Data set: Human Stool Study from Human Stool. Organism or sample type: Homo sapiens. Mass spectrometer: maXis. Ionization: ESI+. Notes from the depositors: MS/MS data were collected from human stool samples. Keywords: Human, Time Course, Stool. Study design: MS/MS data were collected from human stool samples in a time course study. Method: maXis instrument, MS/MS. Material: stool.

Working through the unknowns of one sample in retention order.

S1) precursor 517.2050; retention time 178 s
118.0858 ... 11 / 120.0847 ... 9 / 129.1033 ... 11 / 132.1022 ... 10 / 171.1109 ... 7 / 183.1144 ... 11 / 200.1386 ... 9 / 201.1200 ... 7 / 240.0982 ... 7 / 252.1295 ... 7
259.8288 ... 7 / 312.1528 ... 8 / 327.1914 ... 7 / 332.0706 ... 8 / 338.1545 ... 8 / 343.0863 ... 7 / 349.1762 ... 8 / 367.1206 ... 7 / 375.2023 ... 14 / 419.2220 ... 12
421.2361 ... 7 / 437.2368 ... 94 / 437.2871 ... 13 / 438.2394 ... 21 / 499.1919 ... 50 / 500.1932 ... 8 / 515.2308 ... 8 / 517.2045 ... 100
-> Precursor loses H2O to 499.1919, HPO3 to 437.2368. Small ions: 118.0858 C5H12NO2+.

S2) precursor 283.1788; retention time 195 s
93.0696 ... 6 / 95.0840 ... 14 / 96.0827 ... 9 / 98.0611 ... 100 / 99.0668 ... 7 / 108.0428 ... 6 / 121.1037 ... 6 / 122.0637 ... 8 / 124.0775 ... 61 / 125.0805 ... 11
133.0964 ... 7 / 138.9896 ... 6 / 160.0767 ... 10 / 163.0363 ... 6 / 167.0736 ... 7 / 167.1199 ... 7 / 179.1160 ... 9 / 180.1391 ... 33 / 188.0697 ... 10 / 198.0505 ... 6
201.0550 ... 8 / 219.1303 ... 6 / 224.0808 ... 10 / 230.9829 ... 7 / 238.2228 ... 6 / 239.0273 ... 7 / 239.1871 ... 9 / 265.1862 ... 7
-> Small ions: 167.1199 C9H15N2O+, 124.0775 C7H10NO+. Tentative formulas, best first: C18H23N2O+ 0.45.

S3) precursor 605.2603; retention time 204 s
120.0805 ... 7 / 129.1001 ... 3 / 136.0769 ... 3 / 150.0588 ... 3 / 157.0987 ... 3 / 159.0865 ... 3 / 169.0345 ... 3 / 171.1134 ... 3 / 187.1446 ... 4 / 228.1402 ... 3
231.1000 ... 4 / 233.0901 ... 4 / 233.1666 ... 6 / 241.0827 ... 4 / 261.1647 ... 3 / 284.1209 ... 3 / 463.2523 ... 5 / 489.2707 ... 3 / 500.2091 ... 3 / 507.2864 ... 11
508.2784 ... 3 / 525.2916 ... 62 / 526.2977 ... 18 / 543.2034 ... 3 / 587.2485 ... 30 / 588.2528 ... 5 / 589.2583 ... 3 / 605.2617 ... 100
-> Precursor loses H2O to 587.2485, HPO3 to 525.2916, H3PO4 to 507.2864. Tentative formulas, best first: C23H47N2O12P2+ 0.41.

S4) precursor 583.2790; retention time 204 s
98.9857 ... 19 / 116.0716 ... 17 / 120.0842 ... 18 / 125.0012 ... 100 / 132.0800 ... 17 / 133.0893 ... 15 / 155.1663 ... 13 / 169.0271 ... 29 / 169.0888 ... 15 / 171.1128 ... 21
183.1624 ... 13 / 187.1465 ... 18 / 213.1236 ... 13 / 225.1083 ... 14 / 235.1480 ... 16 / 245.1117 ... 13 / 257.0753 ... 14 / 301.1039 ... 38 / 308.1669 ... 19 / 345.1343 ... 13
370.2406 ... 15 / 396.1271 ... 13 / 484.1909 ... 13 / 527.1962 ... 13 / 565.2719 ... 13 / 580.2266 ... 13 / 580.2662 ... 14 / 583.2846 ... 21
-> Precursor loses H2O to 565.2719. Small ions: 116.0716 C5H10NO2+. Tentative formulas, best first: C33H40N2NaO6+ 0.11.

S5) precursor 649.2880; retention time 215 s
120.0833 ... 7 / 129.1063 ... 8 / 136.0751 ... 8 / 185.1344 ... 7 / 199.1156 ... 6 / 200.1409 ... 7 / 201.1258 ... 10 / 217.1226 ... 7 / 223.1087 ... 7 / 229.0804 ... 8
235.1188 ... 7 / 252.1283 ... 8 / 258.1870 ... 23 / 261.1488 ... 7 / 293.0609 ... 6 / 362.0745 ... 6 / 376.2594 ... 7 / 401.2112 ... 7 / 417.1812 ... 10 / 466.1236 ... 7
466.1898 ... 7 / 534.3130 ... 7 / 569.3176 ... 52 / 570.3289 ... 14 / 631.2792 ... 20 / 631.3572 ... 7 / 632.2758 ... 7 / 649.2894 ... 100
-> Precursor loses H2O to 631.2792, HPO3 to 569.3176. Tentative formulas, best first: C36H43ClFN4O4+ 0.50; C36H43FN2O6P+ 0.50.

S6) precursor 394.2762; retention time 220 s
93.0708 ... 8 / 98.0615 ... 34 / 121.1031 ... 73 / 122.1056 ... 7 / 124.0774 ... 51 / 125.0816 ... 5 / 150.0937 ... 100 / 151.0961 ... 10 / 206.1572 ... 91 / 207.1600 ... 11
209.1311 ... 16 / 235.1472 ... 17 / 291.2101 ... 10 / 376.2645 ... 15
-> Precursor loses H2O to 376.2645. Small ions: 124.0774 C7H10NO+, 121.1031 C9H13+, 93.0708 C7H9+.

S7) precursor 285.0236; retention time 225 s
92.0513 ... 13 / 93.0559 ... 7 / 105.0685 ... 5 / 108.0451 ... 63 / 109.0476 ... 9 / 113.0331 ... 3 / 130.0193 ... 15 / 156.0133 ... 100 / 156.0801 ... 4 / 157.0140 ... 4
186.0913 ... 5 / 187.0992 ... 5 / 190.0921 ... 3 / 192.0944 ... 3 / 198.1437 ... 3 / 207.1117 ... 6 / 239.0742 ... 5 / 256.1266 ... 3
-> Likely Sulfachloropyridazine, Nc1ccc(S(=O)(=O)Nc2ccc(Cl)nn2)cc1 (C10H9ClN4O2S, [M+H]+).
Peaks:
- 156.0133 = C6H6NO2S+ (*S(=O)(=O)c1ccc(N)cc1)
- 108.0451 = C6H6NO+
- 105.0685 = C8H9+
Chance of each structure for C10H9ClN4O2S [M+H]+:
- Sulfachloropyridazine, Nc1ccc(S(=O)(=O)Nc2ccc(Cl)nn2)cc1 0.73
- Sulfaclozine, Nc1ccc(S(=O)(=O)Nc2cncc(Cl)n2)cc1 0.11
- not listed 0.16

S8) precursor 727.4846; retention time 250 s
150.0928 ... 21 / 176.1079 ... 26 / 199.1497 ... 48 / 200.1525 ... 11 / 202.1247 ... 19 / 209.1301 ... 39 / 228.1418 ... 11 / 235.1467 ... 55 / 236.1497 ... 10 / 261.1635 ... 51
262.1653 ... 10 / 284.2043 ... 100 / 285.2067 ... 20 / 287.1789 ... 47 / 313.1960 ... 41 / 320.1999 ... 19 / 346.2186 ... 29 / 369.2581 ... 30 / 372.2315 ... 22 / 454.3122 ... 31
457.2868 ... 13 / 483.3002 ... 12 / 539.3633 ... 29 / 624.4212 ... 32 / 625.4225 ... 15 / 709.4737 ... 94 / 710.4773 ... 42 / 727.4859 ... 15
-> Precursor loses H2O to 709.4737. Tentative formulas, best first: C40H68N2NaO8+ 0.33; C42H67N2O8+ 0.11.

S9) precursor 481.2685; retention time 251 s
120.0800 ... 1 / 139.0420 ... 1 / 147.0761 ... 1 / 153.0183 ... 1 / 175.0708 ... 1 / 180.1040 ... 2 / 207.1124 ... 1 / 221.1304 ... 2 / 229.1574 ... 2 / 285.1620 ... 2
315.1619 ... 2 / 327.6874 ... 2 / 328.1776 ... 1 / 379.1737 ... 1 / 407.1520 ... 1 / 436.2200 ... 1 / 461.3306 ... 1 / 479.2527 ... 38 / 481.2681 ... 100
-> Tentative formulas, best first: C28H37N2O5+ 0.08.

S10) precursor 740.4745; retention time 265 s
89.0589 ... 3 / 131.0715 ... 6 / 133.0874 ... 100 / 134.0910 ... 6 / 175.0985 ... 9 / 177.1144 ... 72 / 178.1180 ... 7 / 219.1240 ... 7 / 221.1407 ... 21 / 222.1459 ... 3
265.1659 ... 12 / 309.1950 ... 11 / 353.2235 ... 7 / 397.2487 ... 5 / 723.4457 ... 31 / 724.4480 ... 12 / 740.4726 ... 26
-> Precursor loses NH3 to 723.4457. Tentative formulas, best first: C43H66NO9+ 0.26; C36H70NO14+ 0.13.

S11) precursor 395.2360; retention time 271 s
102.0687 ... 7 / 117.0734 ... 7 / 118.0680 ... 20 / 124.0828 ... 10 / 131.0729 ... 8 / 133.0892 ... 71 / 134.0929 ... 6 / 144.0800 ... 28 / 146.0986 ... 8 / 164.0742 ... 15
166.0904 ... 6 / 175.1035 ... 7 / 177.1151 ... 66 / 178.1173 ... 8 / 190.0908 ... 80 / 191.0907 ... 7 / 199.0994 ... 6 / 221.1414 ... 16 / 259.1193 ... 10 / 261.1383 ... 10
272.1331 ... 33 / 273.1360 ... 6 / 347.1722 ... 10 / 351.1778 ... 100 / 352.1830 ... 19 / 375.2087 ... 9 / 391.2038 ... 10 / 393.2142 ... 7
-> Tentative formulas, best first: C21H35N2O3S+ 0.10.

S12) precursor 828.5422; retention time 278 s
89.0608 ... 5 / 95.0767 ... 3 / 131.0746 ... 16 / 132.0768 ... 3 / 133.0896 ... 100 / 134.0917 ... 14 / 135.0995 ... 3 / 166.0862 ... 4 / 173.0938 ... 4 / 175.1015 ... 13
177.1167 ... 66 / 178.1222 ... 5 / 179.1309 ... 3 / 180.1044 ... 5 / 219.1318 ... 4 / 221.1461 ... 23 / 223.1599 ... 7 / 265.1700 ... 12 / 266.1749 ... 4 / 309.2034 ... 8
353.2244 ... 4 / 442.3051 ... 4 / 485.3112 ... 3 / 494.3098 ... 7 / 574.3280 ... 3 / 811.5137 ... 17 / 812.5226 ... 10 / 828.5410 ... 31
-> Precursor loses NH3 to 811.5137. Small ions: 89.0608 C4H9O2+.

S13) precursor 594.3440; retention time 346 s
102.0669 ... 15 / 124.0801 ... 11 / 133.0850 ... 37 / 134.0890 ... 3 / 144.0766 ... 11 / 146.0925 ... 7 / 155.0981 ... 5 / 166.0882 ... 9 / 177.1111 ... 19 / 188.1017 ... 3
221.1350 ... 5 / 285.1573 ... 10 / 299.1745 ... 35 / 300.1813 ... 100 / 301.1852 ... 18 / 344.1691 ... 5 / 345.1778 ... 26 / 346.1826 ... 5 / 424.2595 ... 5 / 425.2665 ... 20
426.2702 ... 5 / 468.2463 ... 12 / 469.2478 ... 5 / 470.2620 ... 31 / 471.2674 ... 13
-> Tentative formulas, best first: C28H52NO12+ 0.10.

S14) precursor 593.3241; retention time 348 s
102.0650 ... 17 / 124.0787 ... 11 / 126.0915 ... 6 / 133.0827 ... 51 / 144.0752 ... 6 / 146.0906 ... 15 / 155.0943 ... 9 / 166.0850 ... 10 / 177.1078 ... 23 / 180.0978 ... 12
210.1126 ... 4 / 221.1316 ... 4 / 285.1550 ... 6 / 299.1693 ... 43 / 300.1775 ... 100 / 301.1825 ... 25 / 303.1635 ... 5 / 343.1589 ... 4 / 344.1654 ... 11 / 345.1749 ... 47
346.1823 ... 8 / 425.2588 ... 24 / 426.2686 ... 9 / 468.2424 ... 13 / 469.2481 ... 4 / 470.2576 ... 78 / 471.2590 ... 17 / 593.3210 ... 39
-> Small ions: 146.0906 C5H12N3O2+, 144.0752 C5H10N3O2+.

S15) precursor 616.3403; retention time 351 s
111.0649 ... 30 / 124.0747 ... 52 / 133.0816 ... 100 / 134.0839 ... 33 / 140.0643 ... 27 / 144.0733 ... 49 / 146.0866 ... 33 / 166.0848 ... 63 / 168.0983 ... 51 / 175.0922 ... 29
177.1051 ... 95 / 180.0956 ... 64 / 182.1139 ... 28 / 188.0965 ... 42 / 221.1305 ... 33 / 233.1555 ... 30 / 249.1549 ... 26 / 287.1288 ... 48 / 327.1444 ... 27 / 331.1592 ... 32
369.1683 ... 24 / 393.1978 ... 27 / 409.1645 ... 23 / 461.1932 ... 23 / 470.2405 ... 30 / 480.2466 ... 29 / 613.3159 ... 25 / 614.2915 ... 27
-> Small ions: 111.0649 C4H7N4+.

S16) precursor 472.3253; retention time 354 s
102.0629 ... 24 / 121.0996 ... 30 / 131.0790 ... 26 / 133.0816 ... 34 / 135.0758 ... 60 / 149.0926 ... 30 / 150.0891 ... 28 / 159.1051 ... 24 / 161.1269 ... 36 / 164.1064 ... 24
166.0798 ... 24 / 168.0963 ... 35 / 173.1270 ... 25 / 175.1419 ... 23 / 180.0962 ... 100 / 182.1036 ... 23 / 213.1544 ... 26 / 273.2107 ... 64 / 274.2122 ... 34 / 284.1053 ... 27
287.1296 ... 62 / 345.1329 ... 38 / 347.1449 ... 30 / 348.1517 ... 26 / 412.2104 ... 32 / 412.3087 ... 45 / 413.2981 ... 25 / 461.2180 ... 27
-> No confident match or formula.

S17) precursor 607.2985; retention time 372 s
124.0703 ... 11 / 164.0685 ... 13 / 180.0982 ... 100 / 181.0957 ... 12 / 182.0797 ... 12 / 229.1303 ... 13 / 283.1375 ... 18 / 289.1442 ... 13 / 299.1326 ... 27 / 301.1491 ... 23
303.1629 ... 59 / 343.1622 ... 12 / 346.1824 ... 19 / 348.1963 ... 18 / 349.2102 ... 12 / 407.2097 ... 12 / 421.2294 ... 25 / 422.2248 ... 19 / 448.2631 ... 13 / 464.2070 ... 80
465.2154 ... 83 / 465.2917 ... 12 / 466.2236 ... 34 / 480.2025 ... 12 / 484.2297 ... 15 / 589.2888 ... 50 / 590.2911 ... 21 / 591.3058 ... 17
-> Precursor loses H2O to 589.2888. Tentative formulas, best first: C29H43N4O10+ 0.19; C27H48N2O11P+ 0.18.

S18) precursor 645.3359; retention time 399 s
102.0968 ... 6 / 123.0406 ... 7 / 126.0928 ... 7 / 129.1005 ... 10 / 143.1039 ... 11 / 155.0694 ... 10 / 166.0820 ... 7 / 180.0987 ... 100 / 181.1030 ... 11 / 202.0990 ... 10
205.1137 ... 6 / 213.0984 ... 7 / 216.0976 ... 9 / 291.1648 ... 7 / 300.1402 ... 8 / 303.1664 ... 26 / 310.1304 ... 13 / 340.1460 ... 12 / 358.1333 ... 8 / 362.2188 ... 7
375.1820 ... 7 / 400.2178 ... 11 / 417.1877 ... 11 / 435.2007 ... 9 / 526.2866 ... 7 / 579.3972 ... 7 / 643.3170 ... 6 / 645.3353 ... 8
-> Ion formula probably C33H49N4O7S+. This ion alone may not settle the call.
Peaks:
- 645.3353 = C33H49N4O7S+ precursor
- 400.2178 = C20H34NO5S+
- 358.1333 = C16H24NO6S+
- 216.0976 = C8H14N3O4+
- 180.0987 = C5H14N3O4+
- 166.0820 = C4H12N3O4+
- 155.0694 = C8H11O3+
- 129.1005 = C6H13N2O+
- 126.0928 = C7H12NO+
- 123.0406 = C2H7N2O4+

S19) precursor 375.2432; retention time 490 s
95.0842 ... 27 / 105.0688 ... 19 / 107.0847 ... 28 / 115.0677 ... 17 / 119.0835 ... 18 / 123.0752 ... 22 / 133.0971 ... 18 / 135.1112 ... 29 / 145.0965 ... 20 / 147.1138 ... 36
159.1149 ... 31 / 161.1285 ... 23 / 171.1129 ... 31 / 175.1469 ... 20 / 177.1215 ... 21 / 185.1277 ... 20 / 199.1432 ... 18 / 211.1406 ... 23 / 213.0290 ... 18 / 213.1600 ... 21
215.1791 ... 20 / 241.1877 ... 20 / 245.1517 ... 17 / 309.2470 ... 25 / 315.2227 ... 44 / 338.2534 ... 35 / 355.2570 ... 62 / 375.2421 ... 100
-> Precursor loses C2H4O2 to 315.2227. Small ions: 135.1112 C5H15N2O2+.
